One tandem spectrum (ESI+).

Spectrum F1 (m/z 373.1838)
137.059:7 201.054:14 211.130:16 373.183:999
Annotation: Ion formula probably C16H30NaO8+. Estimated probability 0.68.
Assigned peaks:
  373.183 precursor
  211.130 C10H20NaO3+ (C6H10O5 lost)
  137.059 C8H9O2+
Candidates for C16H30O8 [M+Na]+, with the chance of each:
  Galactose grease, COC(=O)CCCCCCCCOC1OC(CO)C(O)C(O)C1O 0.42
  not listed 0.58
